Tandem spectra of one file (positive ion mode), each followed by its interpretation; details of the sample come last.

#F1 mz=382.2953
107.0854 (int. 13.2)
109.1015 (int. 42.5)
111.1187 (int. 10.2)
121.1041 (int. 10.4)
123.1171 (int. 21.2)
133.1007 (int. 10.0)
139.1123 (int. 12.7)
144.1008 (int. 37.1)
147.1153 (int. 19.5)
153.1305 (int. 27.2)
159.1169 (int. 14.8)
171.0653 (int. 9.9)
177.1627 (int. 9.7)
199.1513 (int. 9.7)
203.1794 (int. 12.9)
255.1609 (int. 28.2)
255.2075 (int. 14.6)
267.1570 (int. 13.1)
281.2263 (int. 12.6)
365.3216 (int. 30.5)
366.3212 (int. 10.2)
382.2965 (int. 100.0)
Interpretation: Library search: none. No formula scored well. Small ions: 171.0653 C8H11O4+, 159.1169 C12H15+, 133.1007 C10H13+, 123.1171 C9H15+, 107.0854 C8H11+. RT = 305 s

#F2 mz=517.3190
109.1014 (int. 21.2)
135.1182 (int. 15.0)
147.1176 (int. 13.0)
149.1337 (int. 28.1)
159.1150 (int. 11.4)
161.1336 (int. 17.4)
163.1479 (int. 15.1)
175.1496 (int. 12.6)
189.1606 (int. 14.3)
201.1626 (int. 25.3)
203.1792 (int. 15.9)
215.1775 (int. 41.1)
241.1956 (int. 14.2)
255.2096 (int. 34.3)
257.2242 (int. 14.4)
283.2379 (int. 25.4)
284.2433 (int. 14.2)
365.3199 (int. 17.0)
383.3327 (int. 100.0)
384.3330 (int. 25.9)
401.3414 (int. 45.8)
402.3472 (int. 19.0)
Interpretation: Composition C27H49O7S+; not identified further. A better scan would help confirm this. RT = 303 s

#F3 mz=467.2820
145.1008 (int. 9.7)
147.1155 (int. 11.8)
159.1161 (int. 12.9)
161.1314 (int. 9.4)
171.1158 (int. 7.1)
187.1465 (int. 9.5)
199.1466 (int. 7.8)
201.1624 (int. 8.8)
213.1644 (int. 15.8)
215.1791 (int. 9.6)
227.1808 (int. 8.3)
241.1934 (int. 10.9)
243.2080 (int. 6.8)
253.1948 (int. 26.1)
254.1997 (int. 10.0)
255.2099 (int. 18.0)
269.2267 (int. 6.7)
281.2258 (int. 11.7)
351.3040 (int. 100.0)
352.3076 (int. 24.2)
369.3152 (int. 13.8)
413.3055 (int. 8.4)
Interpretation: Ion formula probably C26H43O5S+. Another ion of the same compound would help confirm this. Some main peaks are unassigned, so the spectrum may be mixed. RT = 299 s

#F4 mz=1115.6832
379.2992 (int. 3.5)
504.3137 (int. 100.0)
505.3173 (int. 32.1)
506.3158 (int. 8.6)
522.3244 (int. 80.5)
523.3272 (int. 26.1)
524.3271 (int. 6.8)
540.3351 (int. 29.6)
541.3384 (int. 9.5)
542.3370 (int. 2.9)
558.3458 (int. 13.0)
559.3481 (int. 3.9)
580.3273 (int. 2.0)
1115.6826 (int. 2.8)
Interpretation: Composition C58H103N2O14S2+; not identified further. Some main peaks are unassigned, so the spectrum may be mixed. RT = 284 s

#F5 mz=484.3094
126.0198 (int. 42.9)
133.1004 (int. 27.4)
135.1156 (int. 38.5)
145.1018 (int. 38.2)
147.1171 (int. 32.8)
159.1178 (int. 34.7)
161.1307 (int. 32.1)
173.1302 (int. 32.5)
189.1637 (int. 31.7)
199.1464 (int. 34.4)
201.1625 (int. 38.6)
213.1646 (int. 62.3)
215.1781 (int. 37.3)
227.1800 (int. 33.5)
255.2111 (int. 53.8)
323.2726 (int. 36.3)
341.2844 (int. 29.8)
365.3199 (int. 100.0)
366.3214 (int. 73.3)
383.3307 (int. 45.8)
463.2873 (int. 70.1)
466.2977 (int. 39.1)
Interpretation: Ion formula probably C26H46NO5S+. RT = 309 s

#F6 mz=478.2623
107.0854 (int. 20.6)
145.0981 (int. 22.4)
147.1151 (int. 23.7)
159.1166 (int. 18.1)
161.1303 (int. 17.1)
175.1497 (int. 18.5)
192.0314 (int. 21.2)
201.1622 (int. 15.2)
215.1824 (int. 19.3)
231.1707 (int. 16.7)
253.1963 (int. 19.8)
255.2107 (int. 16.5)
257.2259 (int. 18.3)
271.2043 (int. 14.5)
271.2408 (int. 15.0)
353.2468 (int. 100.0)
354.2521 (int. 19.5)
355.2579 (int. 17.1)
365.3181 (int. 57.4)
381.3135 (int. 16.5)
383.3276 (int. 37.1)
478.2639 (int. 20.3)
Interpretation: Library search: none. No formula scored well. Small ions: 159.1166 C12H15+, 107.0854 C8H11+. RT = 306 s

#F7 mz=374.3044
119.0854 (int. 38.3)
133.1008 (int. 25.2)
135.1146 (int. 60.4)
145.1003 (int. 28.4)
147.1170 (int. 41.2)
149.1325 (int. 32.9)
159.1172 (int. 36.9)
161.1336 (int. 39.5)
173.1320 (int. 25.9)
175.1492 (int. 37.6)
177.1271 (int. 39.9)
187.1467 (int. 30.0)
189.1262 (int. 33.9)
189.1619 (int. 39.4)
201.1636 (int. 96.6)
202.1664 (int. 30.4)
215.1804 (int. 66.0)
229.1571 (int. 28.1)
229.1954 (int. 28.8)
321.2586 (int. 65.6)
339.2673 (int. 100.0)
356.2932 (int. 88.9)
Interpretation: Ion formula probably C24H40NO2+. Estimated probability 0.70. RT = 301 s.
Candidates, with the chance of each: CC(CCC(N)=O)C1CCC2C3CC=C4CC(O)CCC4(C)C3CCC12C as [M+H]+ 0.18; CC(CCC(N)=O)C1CCC2C3C(O)CC4CC(O)CCC4(C)C3CCC12C as [M+H-H2O]+ 0.05; CC(CCC(N)=O)C1CCC2C3CC(O)C4CC(O)CCC4(C)C3CCC12C as [M+H-H2O]+ (in silico) 0.04; not listed 0.73
Peak assignments: 356.2932 C24H38NO+ (H2O lost); 339.2673 C24H35O+ (H2O + NH3 lost); 229.1954 C17H25+ (C7H15NO2 lost); 201.1636 C15H21+ (C9H19NO2 lost); 189.1262 C13H17O+ (C11H23NO lost); 177.1271 C12H17O+ (C12H23NO lost); 173.1320 C13H17+; 159.1172 C12H15+; 149.1325 C11H17+; 147.1170 C11H15+; 145.1003 C11H13+; 133.1008 C10H13+; 119.0854 C9H11+

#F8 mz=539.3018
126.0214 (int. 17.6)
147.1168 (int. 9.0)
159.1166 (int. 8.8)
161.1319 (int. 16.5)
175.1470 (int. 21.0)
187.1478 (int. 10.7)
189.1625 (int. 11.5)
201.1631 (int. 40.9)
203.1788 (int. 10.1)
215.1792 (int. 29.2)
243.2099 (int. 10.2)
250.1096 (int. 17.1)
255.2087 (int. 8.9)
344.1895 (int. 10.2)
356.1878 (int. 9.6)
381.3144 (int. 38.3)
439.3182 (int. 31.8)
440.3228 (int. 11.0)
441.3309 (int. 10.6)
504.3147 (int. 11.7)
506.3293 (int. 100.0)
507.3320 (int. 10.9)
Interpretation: Composition C27H48NaO7S+; not identified further. A better scan would help confirm this. RT = 308 s

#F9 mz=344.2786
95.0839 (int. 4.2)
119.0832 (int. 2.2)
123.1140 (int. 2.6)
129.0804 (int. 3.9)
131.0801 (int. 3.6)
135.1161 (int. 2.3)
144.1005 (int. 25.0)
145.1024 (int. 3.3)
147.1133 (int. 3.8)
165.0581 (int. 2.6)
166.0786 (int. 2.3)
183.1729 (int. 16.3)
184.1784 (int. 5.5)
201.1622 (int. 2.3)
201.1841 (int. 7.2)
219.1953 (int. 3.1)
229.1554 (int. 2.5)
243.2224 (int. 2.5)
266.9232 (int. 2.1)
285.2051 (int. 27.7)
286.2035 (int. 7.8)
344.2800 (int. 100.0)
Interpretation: Composition C19H38NO4+; not identified further. RT = 302 s

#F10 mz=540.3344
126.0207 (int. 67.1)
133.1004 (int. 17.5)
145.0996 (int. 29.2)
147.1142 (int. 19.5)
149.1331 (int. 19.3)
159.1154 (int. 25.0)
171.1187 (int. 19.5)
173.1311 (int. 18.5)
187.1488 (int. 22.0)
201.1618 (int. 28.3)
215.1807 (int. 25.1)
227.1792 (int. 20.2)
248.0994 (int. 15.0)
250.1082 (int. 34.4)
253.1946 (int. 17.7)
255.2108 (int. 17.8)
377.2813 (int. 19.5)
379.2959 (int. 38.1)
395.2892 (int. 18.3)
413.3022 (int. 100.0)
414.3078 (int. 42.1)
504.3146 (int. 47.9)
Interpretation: Composition C29H50NO6S+; not identified further. Another ion of the same compound would help confirm this. RT = 282 s

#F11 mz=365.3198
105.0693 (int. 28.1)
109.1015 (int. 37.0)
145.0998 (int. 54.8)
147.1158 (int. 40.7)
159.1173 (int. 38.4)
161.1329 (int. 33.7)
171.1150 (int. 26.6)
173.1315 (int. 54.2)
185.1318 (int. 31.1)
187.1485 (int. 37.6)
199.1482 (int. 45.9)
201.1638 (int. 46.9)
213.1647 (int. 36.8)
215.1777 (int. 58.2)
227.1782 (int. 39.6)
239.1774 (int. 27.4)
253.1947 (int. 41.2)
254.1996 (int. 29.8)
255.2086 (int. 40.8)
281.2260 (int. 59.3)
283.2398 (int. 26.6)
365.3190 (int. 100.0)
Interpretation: Ion formula probably C27H41+. Possibly formed in the source. Estimated probability 0.79. RT = 311 s.
Peak assignments: 365.3190 C27H41+ (precursor); 281.2260 C21H29+ (C6H12 lost); 253.1947 C19H25+ (C8H16 lost); 227.1782 C17H23+ (C10H18 lost); 201.1638 C15H21+ (C12H20 lost); 199.1482 C15H19+ (C12H22 lost); 187.1485 C14H19+ (C13H22 lost); 185.1318 C14H17+ (C13H24 lost); 173.1315 C13H17+ (C14H24 lost); 161.1329 C12H17+; 159.1173 C12H15+; 147.1158 C11H15+; 109.1015 C8H13+; 105.0693 C8H9+

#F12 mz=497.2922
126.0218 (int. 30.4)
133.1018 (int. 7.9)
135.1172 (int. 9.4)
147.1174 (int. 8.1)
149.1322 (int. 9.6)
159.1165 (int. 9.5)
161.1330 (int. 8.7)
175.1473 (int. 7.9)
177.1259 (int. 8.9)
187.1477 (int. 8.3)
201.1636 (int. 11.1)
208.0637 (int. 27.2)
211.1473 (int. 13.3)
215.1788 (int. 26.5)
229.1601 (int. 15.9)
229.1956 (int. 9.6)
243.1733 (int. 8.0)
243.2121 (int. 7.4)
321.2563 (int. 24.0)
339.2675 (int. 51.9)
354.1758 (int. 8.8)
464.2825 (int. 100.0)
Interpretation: Composition C27H45O6S+; not identified further. Another ion of the same compound would help confirm this. Some main peaks are unassigned, so the spectrum may be mixed. RT = 279 s

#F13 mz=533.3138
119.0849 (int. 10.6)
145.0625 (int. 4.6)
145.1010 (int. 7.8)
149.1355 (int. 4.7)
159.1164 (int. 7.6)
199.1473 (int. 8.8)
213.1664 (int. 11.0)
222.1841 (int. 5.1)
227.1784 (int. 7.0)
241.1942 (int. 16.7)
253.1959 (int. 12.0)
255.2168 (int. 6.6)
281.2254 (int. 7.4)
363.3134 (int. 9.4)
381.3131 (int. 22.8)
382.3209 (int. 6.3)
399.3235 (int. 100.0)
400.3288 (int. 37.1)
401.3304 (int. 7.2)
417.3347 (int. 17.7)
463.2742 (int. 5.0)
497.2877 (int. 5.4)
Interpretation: Composition C27H49O8S+; not identified further. Some main peaks are unassigned, so the spectrum may be mixed. RT = 281 s

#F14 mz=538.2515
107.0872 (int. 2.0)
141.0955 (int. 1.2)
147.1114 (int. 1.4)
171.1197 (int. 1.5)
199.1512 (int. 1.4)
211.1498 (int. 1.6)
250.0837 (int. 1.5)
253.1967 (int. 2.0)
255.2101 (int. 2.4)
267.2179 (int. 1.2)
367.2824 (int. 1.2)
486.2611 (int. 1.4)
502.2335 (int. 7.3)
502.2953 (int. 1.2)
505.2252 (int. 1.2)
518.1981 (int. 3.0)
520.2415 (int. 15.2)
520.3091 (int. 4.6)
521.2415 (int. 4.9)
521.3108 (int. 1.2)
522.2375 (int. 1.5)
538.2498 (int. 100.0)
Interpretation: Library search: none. No formula scored well. Neutral losses: H2O to 520.2415. RT = 274 s

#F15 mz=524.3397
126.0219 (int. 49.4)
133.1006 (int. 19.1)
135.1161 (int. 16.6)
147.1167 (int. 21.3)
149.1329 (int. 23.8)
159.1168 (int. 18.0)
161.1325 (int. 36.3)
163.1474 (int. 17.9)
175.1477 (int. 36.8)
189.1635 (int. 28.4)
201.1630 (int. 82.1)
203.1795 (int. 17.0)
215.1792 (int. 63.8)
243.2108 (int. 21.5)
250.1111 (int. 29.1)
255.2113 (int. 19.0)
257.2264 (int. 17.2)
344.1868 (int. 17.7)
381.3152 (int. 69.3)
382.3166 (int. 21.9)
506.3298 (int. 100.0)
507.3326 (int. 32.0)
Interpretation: Tentatively 3alpha,7alpha-dihydroxy-5beta-cholestan-26-oyl taurine, CC(CCCC(C)C1CCC2C3C(O)CC4CC(O)CCC4(C)C3CCC12C)C(=O)NCCS(=O)(=O)O or a related isomer (C29H51NO6S, [M+H-H2O]+). Class: Steroids and steroid derivatives. Estimated probability 0.51. RT = 312 s.
Candidates for C29H51NO6S [M+H-H2O]+, with the chance of each: 3alpha,7alpha-dihydroxy-5beta-cholestan-26-oyl taurine, CC(CCCC(C)C1CCC2C3C(O)CC4CC(O)CCC4(C)C3CCC12C)C(=O)NCCS(=O)(=O)O 0.41; not listed 0.59
Peak assignments: 506.3298 C29H48NO4S+ (H2O lost); 381.3152 C27H41O+ (C2H9NO4S lost); 257.2264 C19H29+; 250.1111 C10H20NO4S+; 243.2108 C18H27+; 215.1792 C16H23+; 203.1795 C15H23+; 201.1630 C15H21+; 189.1635 C14H21+; 175.1477 C13H19+; 163.1474 C12H19+; 161.1325 C12H17+; 159.1168 C12H15+; 149.1329 C11H17+; 147.1167 C11H15+; 135.1161 C10H15+; 133.1006 C10H13+; 126.0219 C2H8NO3S+

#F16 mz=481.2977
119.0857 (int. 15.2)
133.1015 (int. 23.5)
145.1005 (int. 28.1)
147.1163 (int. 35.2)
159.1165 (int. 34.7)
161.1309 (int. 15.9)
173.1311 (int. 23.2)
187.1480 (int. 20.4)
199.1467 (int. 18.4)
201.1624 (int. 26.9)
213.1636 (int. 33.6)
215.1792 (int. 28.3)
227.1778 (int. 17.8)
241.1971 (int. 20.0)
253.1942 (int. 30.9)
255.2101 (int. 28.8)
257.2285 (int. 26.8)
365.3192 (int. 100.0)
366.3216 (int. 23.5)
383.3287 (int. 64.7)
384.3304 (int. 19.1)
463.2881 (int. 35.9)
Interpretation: Likely formula C27H48O7S ([M+H-2H2O]+, ion C27H45O5S+). Class: Steroids and steroid derivatives. Estimated probability 0.82. RT = 312 s.
Peak assignments: 463.2881 C27H43O4S+ (H2O lost); 257.2285 C16H33S+; 255.2101 C19H27+; 253.1942 C19H25+; 215.1792 C16H23+; 213.1636 C16H21+; 187.1480 C14H19+; 159.1165 C12H15+; 147.1163 C11H15+; 145.1005 C11H13+; 133.1015 C10H13+; 119.0857 C9H11+

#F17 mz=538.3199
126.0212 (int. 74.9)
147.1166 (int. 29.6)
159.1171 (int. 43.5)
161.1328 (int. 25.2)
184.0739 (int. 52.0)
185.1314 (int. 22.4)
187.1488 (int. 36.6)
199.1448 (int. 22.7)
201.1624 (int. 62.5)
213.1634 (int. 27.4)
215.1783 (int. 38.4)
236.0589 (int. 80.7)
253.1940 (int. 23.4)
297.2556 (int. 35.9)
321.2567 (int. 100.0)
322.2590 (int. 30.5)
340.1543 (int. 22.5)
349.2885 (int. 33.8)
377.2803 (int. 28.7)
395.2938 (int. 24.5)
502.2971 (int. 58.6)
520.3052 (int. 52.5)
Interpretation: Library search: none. No formula scored well. Small ions: 147.1166 C11H15+. RT = 294 s

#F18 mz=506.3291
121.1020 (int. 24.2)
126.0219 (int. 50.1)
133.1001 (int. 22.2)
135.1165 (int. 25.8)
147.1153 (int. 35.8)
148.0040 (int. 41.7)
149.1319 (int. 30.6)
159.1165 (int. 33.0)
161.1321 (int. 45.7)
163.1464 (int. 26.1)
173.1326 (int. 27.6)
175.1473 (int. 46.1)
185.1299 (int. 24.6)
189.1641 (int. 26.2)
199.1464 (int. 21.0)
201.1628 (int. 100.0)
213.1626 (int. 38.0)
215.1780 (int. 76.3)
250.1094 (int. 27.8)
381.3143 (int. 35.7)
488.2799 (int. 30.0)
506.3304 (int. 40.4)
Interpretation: Tentatively 3alpha,7alpha-dihydroxy-5beta-cholestan-26-oyl taurine, CC(CCCC(C)C1CCC2C3C(O)CC4CC(O)CCC4(C)C3CCC12C)C(=O)NCCS(=O)(=O)O or a related isomer (C29H51NO6S, [M+H-2H2O]+). Estimated probability 0.52. RT = 309 s.
Candidates for C29H51NO6S [M+H-2H2O]+, with the chance of each: 3alpha,7alpha-dihydroxy-5beta-cholestan-26-oyl taurine, CC(CCCC(C)C1CCC2C3C(O)CC4CC(O)CCC4(C)C3CCC12C)C(=O)NCCS(=O)(=O)O 0.47; not listed 0.53
Peak assignments: 506.3304 C29H48NO4S+ (precursor); 381.3143 C27H41O+ (C2H7NO3S lost); 250.1094 C10H20NO4S+; 213.1626 C16H21+; 201.1628 C15H21+; 189.1641 C14H21+; 175.1473 C13H19+; 173.1326 C13H17+; 161.1321 C12H17+; 159.1165 C12H15+; 149.1319 C11H17+; 135.1165 C10H15+; 133.1001 C10H13+; 126.0219 C2H8NO3S+; 121.1020 C9H13+

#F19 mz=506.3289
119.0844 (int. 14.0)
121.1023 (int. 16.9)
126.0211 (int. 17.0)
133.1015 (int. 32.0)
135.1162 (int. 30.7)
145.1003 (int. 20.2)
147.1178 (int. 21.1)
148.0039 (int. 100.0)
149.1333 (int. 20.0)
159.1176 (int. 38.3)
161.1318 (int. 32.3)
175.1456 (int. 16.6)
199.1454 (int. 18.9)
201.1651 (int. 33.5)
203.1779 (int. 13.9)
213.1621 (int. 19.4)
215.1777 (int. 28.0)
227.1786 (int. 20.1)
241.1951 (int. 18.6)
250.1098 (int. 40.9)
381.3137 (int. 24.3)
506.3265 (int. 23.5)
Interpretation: Ion formula probably C29H48NO4S+. A better scan would help confirm this. RT = 282 s

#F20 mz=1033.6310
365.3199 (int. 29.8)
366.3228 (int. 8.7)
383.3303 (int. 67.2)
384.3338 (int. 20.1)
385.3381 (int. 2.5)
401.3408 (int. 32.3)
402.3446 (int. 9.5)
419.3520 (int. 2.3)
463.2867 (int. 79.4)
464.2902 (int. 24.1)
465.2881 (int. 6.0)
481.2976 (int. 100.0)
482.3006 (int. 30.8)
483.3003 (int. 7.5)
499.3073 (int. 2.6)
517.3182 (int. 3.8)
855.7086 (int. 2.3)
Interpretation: Ion formula probably C54H97O14S2+. Estimated probability 0.83. RT = 311 s.
Peak assignments: 481.2976 C27H45O5S+; 465.2881 C23H45O7S+; 463.2867 C27H43O4S+; 401.3408 C27H45O2+; 383.3303 C27H43O+; 365.3199 C27H41+

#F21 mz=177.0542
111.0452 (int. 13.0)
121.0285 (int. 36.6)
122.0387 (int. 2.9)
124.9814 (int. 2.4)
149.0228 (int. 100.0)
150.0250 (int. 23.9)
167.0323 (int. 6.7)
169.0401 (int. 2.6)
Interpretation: [M+H-H2O]+ of C10H10O4; best candidate, uncertain: Monoethyl phthalate, CCOC(=O)c1ccccc1C(=O)O. Class: Benzene and substituted derivatives. Estimated probability 0.59. RT = 292 s.
Candidates for C10H10O4 [M+H-H2O]+, with the chance of each: Monoethyl phthalate, CCOC(=O)c1ccccc1C(=O)O 0.59; not listed 0.41
Peak assignments: 149.0228 C8H5O3+ (C2H4 lost); 121.0285 C7H5O2+ (C3H4O lost)

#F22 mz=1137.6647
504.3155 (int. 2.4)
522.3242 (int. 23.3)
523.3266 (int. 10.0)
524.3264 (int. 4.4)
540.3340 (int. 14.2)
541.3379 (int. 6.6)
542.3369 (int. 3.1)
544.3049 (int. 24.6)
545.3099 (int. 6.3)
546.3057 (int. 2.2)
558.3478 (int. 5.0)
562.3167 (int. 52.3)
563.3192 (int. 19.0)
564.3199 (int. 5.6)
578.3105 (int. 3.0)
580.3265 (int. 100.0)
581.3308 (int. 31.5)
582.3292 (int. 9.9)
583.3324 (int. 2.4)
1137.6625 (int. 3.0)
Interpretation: Ion formula probably C58H102N2NaO14S2+. Some main peaks are unassigned, so the spectrum may be mixed. RT = 290 s

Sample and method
Species named by the depositors: Chordata
Instrument: maXis
Sample metadata: health: no disease reported; extract: methanol (100%); animal group: birds; material: feces (bile acid extract); method: C18 reverse phase, ESI positive, maXis Impact HD
Data set: TEST Bile Acids
Tags: Bile Acids
